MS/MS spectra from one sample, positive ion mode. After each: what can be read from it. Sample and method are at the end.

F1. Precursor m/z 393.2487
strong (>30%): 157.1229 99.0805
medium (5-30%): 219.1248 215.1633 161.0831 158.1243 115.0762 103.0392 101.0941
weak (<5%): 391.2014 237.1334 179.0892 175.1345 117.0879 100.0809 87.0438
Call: Likely formula C19H36O8 ([M+H]+, ion C19H37O8+). It comes off at 4.5 min.
Peak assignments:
87.0438: C4H7O2+
99.0805: C6H11O+
103.0392: C4H7O3+
115.0762: C6H11O2+
157.1229: C9H17O2+
215.1633: C12H23O3+
237.1334: C10H21O6+

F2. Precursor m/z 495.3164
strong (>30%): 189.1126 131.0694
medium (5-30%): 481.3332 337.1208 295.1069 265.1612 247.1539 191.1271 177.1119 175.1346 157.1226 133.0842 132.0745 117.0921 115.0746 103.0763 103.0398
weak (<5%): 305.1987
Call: Likely formula C24H46O10 ([M+H]+, ion C24H47O10+). This scan alone may not settle the call. It comes off at 4.8 min.
Peak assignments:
103.0398: C4H7O3+
103.0763: C5H11O2+
115.0746: C6H11O2+
117.0921: C6H13O2+
131.0694: C6H11O3+
157.1226: C9H17O2+
177.1119: C8H17O4+
189.1126: C9H17O4+
191.1271: C9H19O4+
247.1539: C12H23O5+

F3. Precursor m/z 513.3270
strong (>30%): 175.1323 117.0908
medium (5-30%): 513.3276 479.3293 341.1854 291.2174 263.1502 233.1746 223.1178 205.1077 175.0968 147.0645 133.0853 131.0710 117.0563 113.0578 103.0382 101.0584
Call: Likely formula C24H48O11 ([M+H]+, ion C24H49O11+). It comes off at 4.1 min.
Peak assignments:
101.0584: C5H9O2+
103.0382: C4H7O3+
117.0908: C6H13O2+
131.0710: C6H11O3+
133.0853: C6H13O3+
147.0645: C6H11O4+
175.0968: C8H15O4+
205.1077: C9H17O5+
223.1178: C9H19O6+
233.1746: C12H25O4+
263.1502: C12H23O6+
291.2174: C15H31O5+
513.3276: C24H49O11+ (precursor)

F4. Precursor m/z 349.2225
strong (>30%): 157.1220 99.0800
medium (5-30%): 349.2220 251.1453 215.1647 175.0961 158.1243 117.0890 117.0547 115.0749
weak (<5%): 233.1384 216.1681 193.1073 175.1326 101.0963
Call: Ion formula probably C17H33O7+. It comes off at 4.5 min.
Peak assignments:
99.0800: C6H11O+
115.0749: C6H11O2+
117.0547: C5H9O3+
157.1220: C9H17O2+
175.0961: C8H15O4+
193.1073: C8H17O5+
215.1647: C12H23O3+
349.2220: C17H33O7+ (precursor)

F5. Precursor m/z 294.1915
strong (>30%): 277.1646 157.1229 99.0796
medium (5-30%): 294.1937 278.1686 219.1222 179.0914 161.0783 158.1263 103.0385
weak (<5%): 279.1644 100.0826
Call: Likely formula C13H24O6 ([M+NH4]+, ion C13H28NO6+). It comes off at 3.6 min.
Peak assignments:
99.0796: C6H11O+
103.0385: C4H7O3+
157.1229: C9H17O2+
179.0914: C7H15O5+
219.1222: C10H19O5+
277.1646: C13H25O6+
294.1937: C13H28NO6+ (precursor)

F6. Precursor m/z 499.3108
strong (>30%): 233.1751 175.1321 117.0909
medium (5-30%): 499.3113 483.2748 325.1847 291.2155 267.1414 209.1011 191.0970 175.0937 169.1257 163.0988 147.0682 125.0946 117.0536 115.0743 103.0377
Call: Likely formula C23H46O11 ([M+H]+, ion C23H47O11+). It comes off at 3.9 min.
Peak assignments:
103.0377: C4H7O3+
115.0743: C6H11O2+
117.0536: C5H9O3+
117.0909: C6H13O2+
209.1011: C8H17O6+
233.1751: C12H25O4+
291.2155: C15H31O5+
325.1847: C14H29O8+
499.3113: C23H47O11+ (precursor)

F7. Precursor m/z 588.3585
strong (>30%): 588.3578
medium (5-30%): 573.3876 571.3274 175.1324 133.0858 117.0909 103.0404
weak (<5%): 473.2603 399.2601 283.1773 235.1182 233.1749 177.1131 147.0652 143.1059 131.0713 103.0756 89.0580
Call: Not annotated. It comes off at 3.9 min.

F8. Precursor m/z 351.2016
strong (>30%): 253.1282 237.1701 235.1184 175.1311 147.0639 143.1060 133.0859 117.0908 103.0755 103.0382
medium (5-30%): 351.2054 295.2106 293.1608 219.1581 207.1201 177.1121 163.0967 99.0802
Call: Ion formula probably C16H31O8+. This ion alone may not settle the call. It comes off at 3.5 min.
Peak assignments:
99.0802: C6H11O+
103.0382: C4H7O3+
103.0755: C5H11O2+
117.0908: C6H13O2+
133.0859: C6H13O3+
143.1060: C8H15O2+
147.0639: C6H11O4+
163.0967: C7H15O4+
177.1121: C8H17O4+
219.1581: C11H23O4+
235.1184: C10H19O6+
237.1701: C11H25O5+
253.1282: C10H21O7+
293.1608: C13H25O7+
295.2106: C14H31O6+

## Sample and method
Mass spectrometer: maXis
Run type: blank
Title: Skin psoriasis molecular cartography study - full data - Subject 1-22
Tags: Skin, Psoriasis
Repository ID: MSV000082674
